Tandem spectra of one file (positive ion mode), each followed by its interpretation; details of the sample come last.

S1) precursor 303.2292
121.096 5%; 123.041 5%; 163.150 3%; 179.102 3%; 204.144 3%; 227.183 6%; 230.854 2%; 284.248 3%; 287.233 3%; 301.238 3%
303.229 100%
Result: The ion is C18H32NaO2+. Another ion of the same compound would help confirm this. Retention time: 9.8 min.

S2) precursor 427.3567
83.086 7% <C6H11+>; 111.116 7% <C8H15+>; 133.102 7% <C10H13+>; 151.076 12% <C9H11O2+>; 165.091 100% <C10H13O2+>; 175.111 10% <C12H15O+>; 176.078 8%; 190.094 9%; 201.127 8% <C14H17O+>; 203.106 8% <C13H15O2+>
227.173 7%; 425.286 19%; 425.382 14%; 427.357 68% <C29H47O2+ (precursor)>
Result: Likely formula C29H46O2 ([M+H]+, ion C29H47O2+). Likely class: Prenol lipids. (p = 0.85). Retention time: 10.1 min.
Possible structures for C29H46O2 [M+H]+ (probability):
  CC(C)=CCCC(C)=CCCC(C)CCCC1(C)CCc2c(C)c(O)c(C)c(C)c2O1 38%
  Cc1c(C)c2c(c(C)c1O)CCC(C)(CCCC(C)CC=CC(C)C=CCC(C)C)O2 4%
  none of these 58%

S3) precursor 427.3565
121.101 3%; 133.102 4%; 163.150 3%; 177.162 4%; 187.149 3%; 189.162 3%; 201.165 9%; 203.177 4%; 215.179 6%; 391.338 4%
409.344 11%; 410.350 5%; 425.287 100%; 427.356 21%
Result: Best ion formula, uncertain: C29H47O2+. This scan alone may not settle the call. Some main peaks are unassigned, so the spectrum may be mixed. Retention time: 9.9 min.

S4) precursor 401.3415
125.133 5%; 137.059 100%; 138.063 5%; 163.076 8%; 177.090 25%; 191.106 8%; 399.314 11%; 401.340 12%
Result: Ranked ion formulas (unconfirmed): C27H45O2+ (score 0.59, explains 40%). If C27H45O2+: fragments: 191.106 C12H15O2+, 177.090 C11H13O2+, 137.059 C8H9O2+, 125.133 C9H17+. Retention time: 10.3 min.

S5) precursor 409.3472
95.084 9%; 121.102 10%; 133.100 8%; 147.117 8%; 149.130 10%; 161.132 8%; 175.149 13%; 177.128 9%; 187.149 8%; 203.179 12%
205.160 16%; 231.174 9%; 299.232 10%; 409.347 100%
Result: The ion is C29H45O+. This scan alone may not settle the call. Retention time: 10.2 min.

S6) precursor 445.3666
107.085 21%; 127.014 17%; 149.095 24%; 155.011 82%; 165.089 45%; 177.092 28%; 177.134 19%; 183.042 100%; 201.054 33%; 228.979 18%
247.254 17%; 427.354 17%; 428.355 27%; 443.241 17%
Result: Best ion formula, uncertain: C29H49O3+. This scan alone may not settle the call. Retention time: 10.1 min.

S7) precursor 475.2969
137.060 13%; 233.034 4%; 251.046 80% <C12H12O4P+>; 252.052 8%; 307.109 86% <C16H20O4P+ (C12H24 lost)>; 308.114 8%; 325.119 4%; 363.120 4%; 363.172 100% <C20H28O4P+ (C8H16 lost)>; 364.175 21%
419.235 74% <C24H36O4P+ (C4H8 lost)>; 420.234 13%; 472.279 5%; 475.294 58% <C28H44O4P+ (precursor)>
Result: Likely formula C28H43O4P ([M+H]+, ion C28H44O4P+). Likely class: Organic phosphoric acids and derivatives. (p = 0.87). Retention time: 10.0 min.
Possible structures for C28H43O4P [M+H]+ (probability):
  bis(2,4-ditert-butylphenyl) hydrogen phosphate, CC(C)(C)c1ccc(OP(=O)(O)Oc2ccc(C(C)(C)C)cc2C(C)(C)C)c(C(C)(C)C)c1 30%
  bis(2,6-ditert-butylphenyl) hydrogen phosphate, CC(C)(C)c1cccc(C(C)(C)C)c1OP(=O)(O)Oc1c(C(C)(C)C)cccc1C(C)(C)C 7%
  CC(C)(C)CC(C)(C)c1ccc(OP(=O)(O)Oc2ccc(C(C)(C)CC(C)(C)C)cc2)cc1 4%
  bis(3,5-ditert-butylphenyl) hydrogen phosphate, CC(C)(C)c1cc(OP(=O)(O)Oc2cc(C(C)(C)C)cc(C(C)(C)C)c2)cc(C(C)(C)C)c1 3%
  none of these 56%

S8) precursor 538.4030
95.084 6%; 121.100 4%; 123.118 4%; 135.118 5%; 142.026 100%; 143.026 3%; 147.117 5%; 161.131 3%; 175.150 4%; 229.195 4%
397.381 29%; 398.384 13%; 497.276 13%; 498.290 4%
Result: Small ions: 147.117 C11H15+. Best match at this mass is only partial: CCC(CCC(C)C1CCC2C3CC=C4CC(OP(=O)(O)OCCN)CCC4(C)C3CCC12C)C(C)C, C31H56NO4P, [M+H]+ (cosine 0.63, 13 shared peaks). Retention time: 9.9 min.

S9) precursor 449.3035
81.069 6% <C6H9+>; 95.083 8%; 97.101 11% <C7H13+>; 98.984 5% <H4O4P+>; 109.100 12% <C8H13+>; 123.115 9%; 127.016 17%; 137.131 5% <C10H17+>; 155.011 49% <C3H8O5P+>; 183.042 100% <C5H12O5P+>
199.036 7% <C5H12O6P+>; 201.053 34%; 447.259 9%; 449.301 32% <C23H46O6P+ (precursor)>
Result: Best ion formula, uncertain: C23H46O6P+. (p = 0.58). Retention time: 10.0 min.
Possible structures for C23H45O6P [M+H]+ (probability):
  CCCCCC=CCC=CCCCCCCCCOCC(O)COP(=O)(O)OCC (in silico) 10%
  CCCCCCCCC=CCCCCCCCC1OCC(COP(=O)(OC)OC)O1 5%
  none of these 85%

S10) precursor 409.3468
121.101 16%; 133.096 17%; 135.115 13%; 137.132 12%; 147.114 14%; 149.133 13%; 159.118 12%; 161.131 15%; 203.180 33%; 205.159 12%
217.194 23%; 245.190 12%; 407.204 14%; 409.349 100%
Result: Small ions: 121.101 C9H13+. Retention time: 10.2 min.

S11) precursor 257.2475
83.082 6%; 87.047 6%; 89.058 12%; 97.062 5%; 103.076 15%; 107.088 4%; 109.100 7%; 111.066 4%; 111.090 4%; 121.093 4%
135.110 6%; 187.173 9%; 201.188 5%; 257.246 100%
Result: The ion is C16H33O2+. Possibly formed in the source. Retention time: 10.3 min.

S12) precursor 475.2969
175.015 6% <C6H8O4P+>; 251.046 68% <C12H12O4P+>; 252.052 17%; 307.108 87% <C16H20O4P+ (C12H24 lost)>; 308.117 11% <C16H21O4P+•>; 318.203 5%; 325.121 5%; 363.173 100%; 364.173 14%; 419.235 57% <C24H36O4P+ (C4H8 lost)>
420.236 11%; 472.361 6%; 473.324 5%; 475.298 56% <C28H44O4P+ (precursor)>
Result: Likely formula C28H43O4P ([M+H]+, ion C28H44O4P+). Likely class: Organic phosphoric acids and derivatives. (p = 0.87). Retention time: 9.9 min.
Possible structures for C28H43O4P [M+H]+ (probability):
  bis(2,4-ditert-butylphenyl) hydrogen phosphate, CC(C)(C)c1ccc(OP(=O)(O)Oc2ccc(C(C)(C)C)cc2C(C)(C)C)c(C(C)(C)C)c1 30%
  bis(2,6-ditert-butylphenyl) hydrogen phosphate, CC(C)(C)c1cccc(C(C)(C)C)c1OP(=O)(O)Oc1c(C(C)(C)C)cccc1C(C)(C)C 7%
  CC(C)(C)CC(C)(C)c1ccc(OP(=O)(O)Oc2ccc(C(C)(C)CC(C)(C)C)cc2)cc1 4%
  bis(3,5-ditert-butylphenyl) hydrogen phosphate, CC(C)(C)c1cc(OP(=O)(O)Oc2cc(C(C)(C)C)cc(C(C)(C)C)c2)cc(C(C)(C)C)c1 3%
  none of these 56%

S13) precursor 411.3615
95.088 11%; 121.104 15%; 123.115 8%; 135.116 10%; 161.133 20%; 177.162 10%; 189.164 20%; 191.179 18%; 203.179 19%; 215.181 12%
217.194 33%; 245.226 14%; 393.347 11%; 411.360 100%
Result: The ion is C29H47O+. Retention time: 10.0 min.

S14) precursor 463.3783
165.091 29% <C10H13O2+>; 191.104 4%; 205.122 8% <C13H17O2+>; 231.139 3%; 427.357 100% <C29H47O2+ (2 H2O lost)>; 428.362 17%; 429.368 3%; 445.366 6% <C29H49O3+ (H2O lost)>
Result: Tentatively Cc1c(C)c2c(c(C)c1O)CCC(C)(CCCC(C)CCCC(C)(O)CCCC(C)(C)O)O2 or a related isomer (C29H50O4, [M+H]+). Likely class: Prenol lipids. (p = 0.51). Retention time: 10.1 min.
Possible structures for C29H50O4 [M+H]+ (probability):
  Cc1c(C)c2c(c(C)c1O)CCC(C)(CCCC(C)CCCC(C)(O)CCCC(C)(C)O)O2 37%
  CC1=C(C)C(=O)C(CCC(C)(O)CCCC(C)CCCC(C)CCCC(C)(C)O)=C(C)C1=O 10%
  Cc1c(C)c2c(c(C)c1O)CCC(C)(CCCC(C)CC(O)CC(C)CCCC(C)(C)O)O2 9%
  Cc1c(C)c2c(c(C)c1O)CC(O)C(C)(CCCC(C)CCCC(C)CCCC(C)CO)O2 (in silico) 4%
  none of these 40%

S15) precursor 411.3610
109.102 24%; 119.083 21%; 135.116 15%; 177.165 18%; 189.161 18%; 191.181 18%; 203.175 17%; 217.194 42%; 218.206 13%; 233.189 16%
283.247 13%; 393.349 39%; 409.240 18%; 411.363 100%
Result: The ion is C29H47O+. Retention time: 10.0 min.

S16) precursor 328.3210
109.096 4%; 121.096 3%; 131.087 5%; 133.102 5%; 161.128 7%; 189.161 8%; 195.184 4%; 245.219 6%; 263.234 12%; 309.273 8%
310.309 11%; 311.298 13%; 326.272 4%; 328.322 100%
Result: The ion is C20H42NO2+. Retention time: 9.9 min.

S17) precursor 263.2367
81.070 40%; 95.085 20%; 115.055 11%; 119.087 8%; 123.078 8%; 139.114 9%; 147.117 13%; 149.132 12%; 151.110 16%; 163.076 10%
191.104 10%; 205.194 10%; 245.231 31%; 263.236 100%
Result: The ion is C18H31O+. Possibly formed in the source. Retention time: 9.9 min.

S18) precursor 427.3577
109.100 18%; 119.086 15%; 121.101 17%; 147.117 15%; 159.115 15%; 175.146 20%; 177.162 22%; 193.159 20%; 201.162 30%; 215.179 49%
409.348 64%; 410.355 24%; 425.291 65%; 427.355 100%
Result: Best ion formula, uncertain: C29H47O2+. This scan alone may not settle the call. Retention time: 9.9 min.

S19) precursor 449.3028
81.067 6%; 95.087 8%; 98.983 15% <H4O4P+>; 107.082 5%; 109.103 6%; 125.132 4% <C9H17+>; 127.016 9% <C2H8O4P+>; 155.010 73% <C3H8O5P+>; 183.041 100% <C5H12O5P+>; 184.043 4%
201.053 39% <C5H14O6P+>; 305.280 6%; 323.275 4%; 449.301 26% <C23H46O6P+ (precursor)>
Result: Best ion formula, uncertain: C23H46O6P+. (p = 0.58). Retention time: 10.0 min.
Possible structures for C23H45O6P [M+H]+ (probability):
  CCCCCC=CCC=CCCCCCCCCOCC(O)COP(=O)(O)OCC (in silico) 10%
  CCCCCCCCC=CCCCCCCCC1OCC(COP(=O)(OC)OC)O1 5%
  none of these 85%

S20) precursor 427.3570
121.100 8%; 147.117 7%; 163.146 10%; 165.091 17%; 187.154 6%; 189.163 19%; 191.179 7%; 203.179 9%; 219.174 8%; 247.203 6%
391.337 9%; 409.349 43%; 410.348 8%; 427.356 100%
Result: Best ion formula, uncertain: C29H47O2+. This scan alone may not settle the call. Retention time: 10.3 min.

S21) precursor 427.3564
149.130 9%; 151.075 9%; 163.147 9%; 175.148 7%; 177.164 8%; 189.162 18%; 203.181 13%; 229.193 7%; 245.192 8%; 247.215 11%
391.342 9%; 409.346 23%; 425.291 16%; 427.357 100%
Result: The ion is C29H47O2+. Retention time: 10.2 min.

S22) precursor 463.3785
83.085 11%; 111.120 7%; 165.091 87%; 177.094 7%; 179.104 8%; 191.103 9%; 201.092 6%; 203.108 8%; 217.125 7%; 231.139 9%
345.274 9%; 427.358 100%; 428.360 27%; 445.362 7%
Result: Best ion formula, uncertain: C29H51O4+. Another ion of the same compound would help confirm this. Retention time: 10.1 min.

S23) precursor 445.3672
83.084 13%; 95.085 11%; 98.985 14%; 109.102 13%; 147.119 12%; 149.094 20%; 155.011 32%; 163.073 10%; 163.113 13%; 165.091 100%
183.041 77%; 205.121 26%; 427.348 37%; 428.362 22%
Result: Best ion formula, uncertain: C29H49O3+. Some main peaks are unassigned, so the spectrum may be mixed. Retention time: 10.1 min.

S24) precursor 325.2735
99.080 35% <C6H11O+>; 109.099 11%; 119.088 12%; 123.116 16% <C9H15+>; 135.118 16%; 147.119 26%; 161.134 15%; 181.158 16% <C12H21O+ (C8H16O2 lost)>; 234.228 11%; 243.213 19%
261.221 22% <C18H29O+ (C2H8O2 lost)>; 279.231 100% <C18H31O2+ (C2H6O lost)>; 280.231 18%; 325.270 33% <C20H37O3+ (precursor)>
Result: Best ion formula, uncertain: C20H37O3+. This scan alone may not settle the call. (p = 0.87). Retention time: 10.3 min.

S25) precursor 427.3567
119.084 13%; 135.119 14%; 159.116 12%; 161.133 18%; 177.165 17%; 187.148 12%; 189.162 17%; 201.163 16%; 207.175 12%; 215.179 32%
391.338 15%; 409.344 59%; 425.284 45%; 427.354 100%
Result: Best ion formula, uncertain: C29H47O2+. This scan alone may not settle the call. Retention time: 9.9 min.

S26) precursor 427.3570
83.086 13% <C6H11+>; 121.101 13% <C9H13+>; 123.119 10%; 149.095 11% <C10H13O+>; 151.075 42% <C9H11O2+>; 165.091 100% <C10H13O2+>; 191.105 32%; 205.121 18% <C13H17O2+>; 219.142 10%; 289.220 11%
425.282 20%; 425.344 12%; 425.375 12%; 427.355 100% <C29H47O2+ (precursor)>
Result: Likely formula C29H46O2 ([M+H]+, ion C29H47O2+). Likely class: Prenol lipids. (p = 0.86). Retention time: 10.1 min.
Possible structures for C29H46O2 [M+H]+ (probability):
  CC(C)=CCCC(C)=CCCC(C)CCCC1(C)CCc2c(C)c(O)c(C)c(C)c2O1 20%
  CCCCCC=CCC=CCCCCCCCC1(C)CCc2cc(O)c(C)c(C)c2O1 16%
  C=CC(C(C)CCC=C(C)CCCC(C)C)C1(C)CCc2c(C)c(O)c(C)c(C)c2O1 5%
  none of these 59%

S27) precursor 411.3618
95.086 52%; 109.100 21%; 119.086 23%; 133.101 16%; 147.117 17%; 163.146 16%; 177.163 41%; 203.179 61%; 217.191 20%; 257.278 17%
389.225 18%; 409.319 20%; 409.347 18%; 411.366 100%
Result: Ranked ion formulas (unconfirmed): C29H47O+ (score 0.65, explains 47%). If C29H47O+: assigned ions: 203.179 C15H23+, 177.163 C13H21+, 147.117 C11H15+, 133.101 C10H13+, 119.086 C9H11+, 109.100 C8H13+, 95.086 C7H11+. Retention time: 10.1 min.

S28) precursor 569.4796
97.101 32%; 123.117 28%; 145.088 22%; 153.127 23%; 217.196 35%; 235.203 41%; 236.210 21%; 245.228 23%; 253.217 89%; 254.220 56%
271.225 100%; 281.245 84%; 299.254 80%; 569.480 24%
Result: Small ions: 123.117 C9H15+, 97.101 C7H13+. Retention time: 10.1 min.

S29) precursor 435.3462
81.071 10% <C6H9+>; 123.044 87% <C7H7O2+>; 124.046 27%; 133.037 10%; 133.065 10% <C9H9O+>; 137.060 27% <C8H9O2+>; 193.100 11%; 273.265 11%; 367.128 11%; 374.759 11%
389.344 12%; 417.335 100% <C27H45O3+ (H2O lost)>; 418.348 36%; 435.347 51% <C27H47O4+ (precursor)>
Result: Likely formula C27H46O4 ([M+H]+, ion C27H47O4+). (p = 0.82). Retention time: 10.1 min.
Possible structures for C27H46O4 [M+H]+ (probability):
  O=C(O)CCCCCCCCCCCCCCCCCCCCc1ccc(O)c(O)c1 (in silico) 10%
  none of these 90%

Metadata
Species: Mus musculus
Mass spectrometer: Bruker impact HD (Q-TOF)
This injection: time: embryonic day 15.5
Title: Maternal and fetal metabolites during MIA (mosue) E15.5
